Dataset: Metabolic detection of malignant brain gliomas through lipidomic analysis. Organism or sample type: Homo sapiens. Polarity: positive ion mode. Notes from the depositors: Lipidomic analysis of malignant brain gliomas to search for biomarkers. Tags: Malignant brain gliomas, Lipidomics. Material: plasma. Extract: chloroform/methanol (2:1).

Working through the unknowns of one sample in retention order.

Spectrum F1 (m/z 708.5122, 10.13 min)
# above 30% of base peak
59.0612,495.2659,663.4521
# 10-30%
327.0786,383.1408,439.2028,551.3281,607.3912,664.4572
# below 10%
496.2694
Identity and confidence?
Small ions: 59.0612 C2H7N2+.

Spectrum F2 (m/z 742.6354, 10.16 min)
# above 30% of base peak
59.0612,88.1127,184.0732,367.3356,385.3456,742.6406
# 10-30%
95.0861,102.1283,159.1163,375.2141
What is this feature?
Small ions: 102.1283 C6H16N+, 95.0861 C7H11+, 88.1127 C5H14N+, 59.0612 C2H7N2+.

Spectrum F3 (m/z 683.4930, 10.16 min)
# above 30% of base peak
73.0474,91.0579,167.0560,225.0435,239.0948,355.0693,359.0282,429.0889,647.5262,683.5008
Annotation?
Likely siloxane background ion. A better scan would help confirm this.

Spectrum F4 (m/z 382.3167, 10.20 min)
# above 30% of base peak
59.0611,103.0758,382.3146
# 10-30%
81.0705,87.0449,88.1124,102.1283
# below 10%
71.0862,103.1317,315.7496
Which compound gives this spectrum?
Formula candidates: C20H40N5O2+ 0.40. Small ions: 102.1283 C6H16N+, 88.1124 C5H14N+, 87.0449 C4H7O2+, 81.0705 C6H9+, 71.0862 C5H11+, 59.0611 C2H7N2+.

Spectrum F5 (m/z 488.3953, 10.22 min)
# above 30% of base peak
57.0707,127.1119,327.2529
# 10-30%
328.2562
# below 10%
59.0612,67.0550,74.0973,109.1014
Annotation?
Ion formula probably C27H54NO6+.

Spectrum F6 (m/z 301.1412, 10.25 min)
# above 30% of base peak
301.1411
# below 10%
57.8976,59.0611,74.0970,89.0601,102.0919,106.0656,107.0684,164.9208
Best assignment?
Small ions: 106.0656 C7H8N+, 89.0601 C4H9O2+, 74.0970 C4H12N+, 59.0611 C2H7N2+. Possible markers: 89.0601 (polyethylene glycol unit).

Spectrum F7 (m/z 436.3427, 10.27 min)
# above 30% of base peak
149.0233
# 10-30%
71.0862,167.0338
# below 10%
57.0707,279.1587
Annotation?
Peaks explained: 149.0233 C8H5O3+, 71.0862 C5H11+. C26H46NO4+; most likely C26H42O4 as [M+NH4]+. No structure assigned. Class: Benzene and substituted derivatives.
Structure candidates for C26H42O4 [M+NH4]+, most likely first: Dinonyl phthalate, CCCCCCCCCOC(=O)c1ccccc1C(=O)OCCCCCCCCC, p=0.11; Octyl decyl phthalate, CCCCCCCCCCOC(=O)c1ccccc1C(=O)OCCCCCCCC, p=0.05; 1-O-heptyl 2-O-undecyl benzene-1,2-dicarboxylate, CCCCCCCCCCCOC(=O)c1ccccc1C(=O)OCCCCCCC, p=0.04; bis(2-ethylheptyl) benzene-1,2-dicarboxylate, CCCCCC(CC)COC(=O)c1ccccc1C(=O)OCC(CC)CCCCC, p=0.03; other, p=0.77

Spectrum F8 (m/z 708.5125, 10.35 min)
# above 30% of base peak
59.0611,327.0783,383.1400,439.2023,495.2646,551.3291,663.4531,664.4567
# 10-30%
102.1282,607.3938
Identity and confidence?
Small ions: 102.1282 C6H16N+, 59.0611 C2H7N2+.

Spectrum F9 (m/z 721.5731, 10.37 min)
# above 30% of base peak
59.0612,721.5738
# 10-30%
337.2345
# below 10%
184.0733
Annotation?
Ion formula probably C47H77O5+. This ion alone may not settle the call.

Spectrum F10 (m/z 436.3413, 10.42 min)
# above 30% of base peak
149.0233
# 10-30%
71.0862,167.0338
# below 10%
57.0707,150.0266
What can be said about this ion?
C26H46NO4+; most likely C26H42O4 as [M+NH4]+. No structure assigned. Class: Benzene and substituted derivatives.
Structure candidates for C26H42O4 [M+NH4]+, most likely first: Dinonyl phthalate, CCCCCCCCCOC(=O)c1ccccc1C(=O)OCCCCCCCCC, p=0.11; Octyl decyl phthalate, CCCCCCCCCCOC(=O)c1ccccc1C(=O)OCCCCCCCC, p=0.05; 1-O-heptyl 2-O-undecyl benzene-1,2-dicarboxylate, CCCCCCCCCCCOC(=O)c1ccccc1C(=O)OCCCCCCC, p=0.04; bis(2-ethylheptyl) benzene-1,2-dicarboxylate, CCCCCC(CC)COC(=O)c1ccccc1C(=O)OCC(CC)CCCCC, p=0.03; other, p=0.77

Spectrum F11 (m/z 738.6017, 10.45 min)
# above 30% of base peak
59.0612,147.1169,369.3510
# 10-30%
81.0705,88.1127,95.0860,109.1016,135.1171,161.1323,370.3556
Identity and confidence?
Composition C47H80NO5+; not identified further. Class: Steroids and steroid derivatives.

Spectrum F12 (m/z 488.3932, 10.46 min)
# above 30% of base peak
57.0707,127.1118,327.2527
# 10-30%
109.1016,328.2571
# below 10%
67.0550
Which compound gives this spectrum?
Fragment formulas: 327.2527 C19H35O4+, 127.1118 C8H15O+, 109.1016 C8H13+, 57.0707 C4H9+. Ion formula probably C27H54NO6+.

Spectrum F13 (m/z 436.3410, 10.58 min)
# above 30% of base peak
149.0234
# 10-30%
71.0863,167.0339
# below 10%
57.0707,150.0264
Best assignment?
Fragment formulas: 167.0339 C8H7O4+, 149.0234 C8H5O3+, 71.0863 C5H11+, 57.0707 C4H9+. C26H46NO4+; most likely C26H42O4 as [M+NH4]+. No structure assigned. Class: Benzene and substituted derivatives.
Structure candidates for C26H42O4 [M+NH4]+, most likely first: Dinonyl phthalate, CCCCCCCCCOC(=O)c1ccccc1C(=O)OCCCCCCCCC, p=0.11; Octyl decyl phthalate, CCCCCCCCCCOC(=O)c1ccccc1C(=O)OCCCCCCCC, p=0.05; 1-O-heptyl 2-O-undecyl benzene-1,2-dicarboxylate, CCCCCCCCCCCOC(=O)c1ccccc1C(=O)OCCCCCCC, p=0.04; bis(2-ethylheptyl) benzene-1,2-dicarboxylate, CCCCCC(CC)COC(=O)c1ccccc1C(=O)OCC(CC)CCCCC, p=0.03; other, p=0.77

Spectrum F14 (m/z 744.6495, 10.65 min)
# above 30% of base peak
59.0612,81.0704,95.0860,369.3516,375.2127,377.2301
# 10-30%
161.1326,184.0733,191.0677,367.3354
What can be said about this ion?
Ion formula probably C47H86NO5+. A better scan would help confirm this.

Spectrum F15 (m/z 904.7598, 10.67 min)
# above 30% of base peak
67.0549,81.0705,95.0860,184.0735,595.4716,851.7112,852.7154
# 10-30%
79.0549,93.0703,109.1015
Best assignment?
Small ions: 109.1015 C8H13+, 95.0860 C7H11+, 93.0703 C7H9+, 81.0705 C6H9+, 79.0549 C6H7+, 67.0549 C5H7+.

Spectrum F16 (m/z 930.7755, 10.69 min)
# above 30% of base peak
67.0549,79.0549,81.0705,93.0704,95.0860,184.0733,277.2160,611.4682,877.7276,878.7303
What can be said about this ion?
Small ions: 95.0860 C7H11+, 93.0704 C7H9+, 81.0705 C6H9+, 79.0549 C6H7+, 67.0549 C5H7+.

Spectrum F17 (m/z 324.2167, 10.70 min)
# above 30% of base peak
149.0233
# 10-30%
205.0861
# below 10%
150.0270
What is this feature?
Tentatively 2-O-(3-methylbutyl) 1-O-pentyl benzene-1,2-dicarboxylate, CCCCCOC(=O)c1ccccc1C(=O)OCCC(C)C or a related isomer (C18H26O4, [M+NH4]+). Class: Benzene and substituted derivatives.

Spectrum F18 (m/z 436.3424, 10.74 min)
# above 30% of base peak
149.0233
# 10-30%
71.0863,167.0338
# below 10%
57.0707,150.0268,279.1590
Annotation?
Main product ions: 167.0338 C8H7O4+, 149.0233 C8H5O3+, 71.0863 C5H11+, 57.0707 C4H9+. C26H46NO4+; most likely C26H42O4 as [M+NH4]+. No structure assigned. Class: Benzene and substituted derivatives.
Structure candidates for C26H42O4 [M+NH4]+, most likely first: Dinonyl phthalate, CCCCCCCCCOC(=O)c1ccccc1C(=O)OCCCCCCCCC, p=0.11; Octyl decyl phthalate, CCCCCCCCCCOC(=O)c1ccccc1C(=O)OCCCCCCCC, p=0.05; 1-O-heptyl 2-O-undecyl benzene-1,2-dicarboxylate, CCCCCCCCCCCOC(=O)c1ccccc1C(=O)OCCCCCCC, p=0.04; bis(2-ethylheptyl) benzene-1,2-dicarboxylate, CCCCCC(CC)COC(=O)c1ccccc1C(=O)OCC(CC)CCCCC, p=0.03; other, p=0.77

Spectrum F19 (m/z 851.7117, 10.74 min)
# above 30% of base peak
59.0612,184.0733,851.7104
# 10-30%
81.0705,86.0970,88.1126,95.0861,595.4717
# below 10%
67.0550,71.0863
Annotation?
Small ions: 95.0861 C7H11+, 88.1126 C5H14N+, 86.0970 C5H12N+, 81.0705 C6H9+, 71.0863 C5H11+, 67.0550 C5H7+, 59.0612 C2H7N2+.

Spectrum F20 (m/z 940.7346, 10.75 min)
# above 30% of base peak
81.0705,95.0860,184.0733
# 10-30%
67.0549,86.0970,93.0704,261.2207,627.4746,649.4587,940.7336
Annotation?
Small ions: 95.0860 C7H11+, 93.0704 C7H9+, 86.0970 C5H12N+, 81.0705 C6H9+, 67.0549 C5H7+.

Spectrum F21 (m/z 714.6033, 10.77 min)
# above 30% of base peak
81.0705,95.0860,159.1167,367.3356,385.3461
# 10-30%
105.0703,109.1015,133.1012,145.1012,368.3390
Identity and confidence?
C45H80NO5+; most likely C45H76O5 as [M+NH4]+. No structure assigned. Class: Steroids and steroid derivatives.

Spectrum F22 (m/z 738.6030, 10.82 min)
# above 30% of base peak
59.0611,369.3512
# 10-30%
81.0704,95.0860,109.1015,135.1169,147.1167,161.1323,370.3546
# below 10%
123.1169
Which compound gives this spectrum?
Fragment formulas: 369.3512 C27H45+, 147.1167 C11H15+. Composition C47H80NO5+; not identified further. Class: Steroids and steroid derivatives.

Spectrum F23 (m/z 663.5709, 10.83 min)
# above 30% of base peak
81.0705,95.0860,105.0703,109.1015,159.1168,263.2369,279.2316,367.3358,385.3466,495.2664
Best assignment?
Main product ions: 385.3466 C27H45O+, 367.3358 C27H43+, 279.2316 C18H31O2+, 159.1168 C12H15+, 95.0860 C7H11+, 81.0705 C6H9+. C45H75O3+; most likely C45H74O3 as [M+H]+. No structure assigned. Class: Steroids and steroid derivatives.

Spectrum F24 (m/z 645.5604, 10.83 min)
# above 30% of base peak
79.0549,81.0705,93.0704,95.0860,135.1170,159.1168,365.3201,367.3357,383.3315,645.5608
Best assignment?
Fragments: 367.3357 C27H43+, 81.0705 C6H9+. Tentatively the lipid CE 18:4 (C45H72O2, [M+H]+).

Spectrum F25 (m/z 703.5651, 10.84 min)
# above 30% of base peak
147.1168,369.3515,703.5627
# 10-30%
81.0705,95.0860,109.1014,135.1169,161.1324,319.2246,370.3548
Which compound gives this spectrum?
Tentatively the lipid CE 18:2;O2 (C45H76O4, [M+Na]+). This ion alone may not settle the call.

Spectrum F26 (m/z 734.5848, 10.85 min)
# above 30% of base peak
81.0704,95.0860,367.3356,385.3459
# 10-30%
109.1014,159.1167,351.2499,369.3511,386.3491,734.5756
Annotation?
Small ions: 109.1014 C8H13+, 95.0860 C7H11+, 81.0704 C6H9+.

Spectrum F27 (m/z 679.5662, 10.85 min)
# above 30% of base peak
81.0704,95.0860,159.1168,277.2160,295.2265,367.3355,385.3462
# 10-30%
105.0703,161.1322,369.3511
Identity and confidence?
Ion formula probably C45H75O4+. Class: Steroids and steroid derivatives.

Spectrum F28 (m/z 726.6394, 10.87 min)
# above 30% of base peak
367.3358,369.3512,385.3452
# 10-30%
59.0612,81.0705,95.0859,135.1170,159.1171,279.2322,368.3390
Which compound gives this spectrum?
Peaks explained: 385.3452 C27H45O+, 369.3512 C27H45+, 367.3358 C27H43+, 279.2322 C18H31O2+, 95.0859 C7H11+, 81.0705 C6H9+. Tentatively the lipid CE 20:2;O2 (C47H80O4, [M+NH4]+).

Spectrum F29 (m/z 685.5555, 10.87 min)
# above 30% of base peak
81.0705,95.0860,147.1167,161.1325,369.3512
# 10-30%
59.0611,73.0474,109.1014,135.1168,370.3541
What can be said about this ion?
Tentatively the lipid CE 18:3;O (C45H74O3, [M+Na]+). This ion alone may not settle the call.

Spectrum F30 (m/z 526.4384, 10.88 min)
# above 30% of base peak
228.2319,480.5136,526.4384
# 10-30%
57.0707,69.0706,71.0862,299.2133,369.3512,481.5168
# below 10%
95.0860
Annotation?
Small ions: 95.0860 C7H11+, 71.0862 C5H11+, 69.0706 C5H9+, 57.0707 C4H9+.
